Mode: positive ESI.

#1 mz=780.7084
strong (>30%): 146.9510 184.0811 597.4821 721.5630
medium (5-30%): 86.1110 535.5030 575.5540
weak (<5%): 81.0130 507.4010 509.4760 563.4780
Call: Best ion formula, uncertain: C48H94NO6+. A better scan would help confirm this. Some main peaks are unassigned, so the spectrum may be mixed. Observed at 39.9 min.

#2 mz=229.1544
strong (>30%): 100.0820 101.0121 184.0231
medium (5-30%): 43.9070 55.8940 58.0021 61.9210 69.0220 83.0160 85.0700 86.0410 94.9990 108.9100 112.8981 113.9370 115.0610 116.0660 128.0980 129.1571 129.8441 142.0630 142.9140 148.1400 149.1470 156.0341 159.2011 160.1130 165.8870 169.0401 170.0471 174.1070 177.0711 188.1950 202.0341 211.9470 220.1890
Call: Best ion formula, uncertain: C11H21N2O3+. A better scan would help confirm this. Some main peaks are unassigned, so the spectrum may be mixed. Observed at 39.9 min.

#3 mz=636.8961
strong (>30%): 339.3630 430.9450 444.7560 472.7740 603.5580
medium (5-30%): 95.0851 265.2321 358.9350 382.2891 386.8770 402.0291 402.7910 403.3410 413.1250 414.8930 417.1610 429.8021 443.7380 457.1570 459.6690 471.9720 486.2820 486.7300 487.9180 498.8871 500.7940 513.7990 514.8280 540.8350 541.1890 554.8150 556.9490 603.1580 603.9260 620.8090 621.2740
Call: Likely inorganic or metal-containing ion. Observed at 39.9 min.

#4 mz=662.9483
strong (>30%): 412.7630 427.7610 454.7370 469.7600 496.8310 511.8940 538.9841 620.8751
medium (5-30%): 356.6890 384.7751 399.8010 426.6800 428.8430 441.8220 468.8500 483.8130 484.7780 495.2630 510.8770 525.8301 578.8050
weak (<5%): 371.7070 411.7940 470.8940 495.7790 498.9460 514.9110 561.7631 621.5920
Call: Likely inorganic or metal-containing ion. Observed at 39.9 min.

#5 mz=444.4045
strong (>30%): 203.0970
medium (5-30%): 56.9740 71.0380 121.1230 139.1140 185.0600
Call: Ion formula C26H54NO4+; adduct and structure open. A better scan would help confirm this. Some main peaks are unassigned, so the spectrum may be mixed. Observed at 39.9 min.

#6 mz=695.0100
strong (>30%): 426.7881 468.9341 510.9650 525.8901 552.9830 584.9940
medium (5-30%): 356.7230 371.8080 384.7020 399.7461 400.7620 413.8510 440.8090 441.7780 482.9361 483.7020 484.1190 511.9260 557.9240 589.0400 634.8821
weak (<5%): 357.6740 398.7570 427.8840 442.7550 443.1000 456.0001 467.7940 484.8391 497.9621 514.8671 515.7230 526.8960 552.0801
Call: Likely inorganic or metal-containing ion. Observed at 39.9 min.

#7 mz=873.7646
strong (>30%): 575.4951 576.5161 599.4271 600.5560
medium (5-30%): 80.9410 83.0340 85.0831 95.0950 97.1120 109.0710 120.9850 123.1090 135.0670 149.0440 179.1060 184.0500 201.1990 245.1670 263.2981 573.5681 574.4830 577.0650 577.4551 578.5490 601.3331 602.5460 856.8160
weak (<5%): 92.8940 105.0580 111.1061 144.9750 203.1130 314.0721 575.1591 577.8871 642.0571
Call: Best ion formula, uncertain: C54H101N2O6+. This ion alone may not settle the call. Observed at 39.9 min.
Fragment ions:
- 149.0440: C5H9O5+
- 179.1060: C11H15O2+
- 573.5681: C38H73N2O+
- 574.4830: C36H64NO4+
- 576.5161: C33H70NO6+
- 577.4551: C34H61N2O5+
- 578.5490: C37H72NO3+
- 600.5560: C36H74NO5+

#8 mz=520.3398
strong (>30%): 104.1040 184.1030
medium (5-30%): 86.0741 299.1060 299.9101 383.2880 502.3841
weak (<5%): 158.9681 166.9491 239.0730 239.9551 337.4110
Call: Best ion formula, uncertain: C26H51NO7P+. Some main peaks are unassigned, so the spectrum may be mixed. Observed at 39.9 min.

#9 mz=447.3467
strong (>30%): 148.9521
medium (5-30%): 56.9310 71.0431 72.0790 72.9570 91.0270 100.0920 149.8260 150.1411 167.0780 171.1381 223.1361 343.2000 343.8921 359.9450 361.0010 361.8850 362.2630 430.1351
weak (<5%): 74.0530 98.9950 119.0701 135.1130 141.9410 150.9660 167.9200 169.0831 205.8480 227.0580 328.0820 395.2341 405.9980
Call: Best ion formula, uncertain: C28H47O4+. Some main peaks are unassigned, so the spectrum may be mixed. Observed at 39.9 min.

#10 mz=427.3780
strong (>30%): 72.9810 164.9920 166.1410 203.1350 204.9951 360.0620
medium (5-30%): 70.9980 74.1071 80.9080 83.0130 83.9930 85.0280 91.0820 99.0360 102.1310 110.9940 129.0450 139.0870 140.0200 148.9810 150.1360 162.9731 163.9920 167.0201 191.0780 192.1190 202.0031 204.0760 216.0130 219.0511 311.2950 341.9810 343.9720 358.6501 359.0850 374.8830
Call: Best ion formula, uncertain: C26H51O4+. Some main peaks are unassigned, so the spectrum may be mixed. Observed at 39.9 min.

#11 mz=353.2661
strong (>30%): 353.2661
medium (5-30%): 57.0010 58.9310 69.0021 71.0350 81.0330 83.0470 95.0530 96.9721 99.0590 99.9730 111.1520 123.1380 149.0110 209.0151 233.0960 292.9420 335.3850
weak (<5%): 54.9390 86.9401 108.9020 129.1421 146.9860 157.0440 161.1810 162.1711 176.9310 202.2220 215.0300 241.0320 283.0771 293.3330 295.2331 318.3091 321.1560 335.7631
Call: No formula scored well. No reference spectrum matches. Observed at 39.9 min.

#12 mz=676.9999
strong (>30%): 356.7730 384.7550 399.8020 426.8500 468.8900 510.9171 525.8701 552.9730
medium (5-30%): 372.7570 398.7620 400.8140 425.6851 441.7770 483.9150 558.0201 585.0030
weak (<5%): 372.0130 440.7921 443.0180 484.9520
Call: Likely inorganic or metal-containing ion. Observed at 40.0 min.

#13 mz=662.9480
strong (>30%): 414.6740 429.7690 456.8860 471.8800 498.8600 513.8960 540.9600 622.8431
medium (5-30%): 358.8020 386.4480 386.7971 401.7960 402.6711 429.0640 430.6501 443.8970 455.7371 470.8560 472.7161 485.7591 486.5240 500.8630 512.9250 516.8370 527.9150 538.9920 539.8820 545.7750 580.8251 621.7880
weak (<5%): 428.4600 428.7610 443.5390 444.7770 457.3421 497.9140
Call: Likely inorganic or metal-containing ion. Observed at 40.0 min.

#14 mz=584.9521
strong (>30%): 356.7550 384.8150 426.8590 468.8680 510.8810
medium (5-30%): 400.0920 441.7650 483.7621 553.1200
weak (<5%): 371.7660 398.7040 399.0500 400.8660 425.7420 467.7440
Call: Likely inorganic or metal-containing ion. Observed at 40.0 min.

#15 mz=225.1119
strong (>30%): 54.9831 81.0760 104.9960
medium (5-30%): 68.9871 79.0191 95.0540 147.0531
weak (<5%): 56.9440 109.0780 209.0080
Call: Ion formula C12H17O4+; adduct and structure open. A better scan would help confirm this. Observed at 40.0 min.

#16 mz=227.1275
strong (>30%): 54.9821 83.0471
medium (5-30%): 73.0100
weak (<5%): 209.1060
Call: Ion formula C12H19O4+; adduct and structure open. A better scan would help confirm this. Some main peaks are unassigned, so the spectrum may be mixed. Observed at 40.0 min.

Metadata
Sample origin: Homo sapiens
MS platform: Orbitrap Eclipse
Preparation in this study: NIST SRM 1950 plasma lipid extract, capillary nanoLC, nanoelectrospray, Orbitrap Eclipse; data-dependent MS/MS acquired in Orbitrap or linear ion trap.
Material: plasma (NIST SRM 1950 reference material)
Method: MS/MS in quadrupole linear ion trap
Title: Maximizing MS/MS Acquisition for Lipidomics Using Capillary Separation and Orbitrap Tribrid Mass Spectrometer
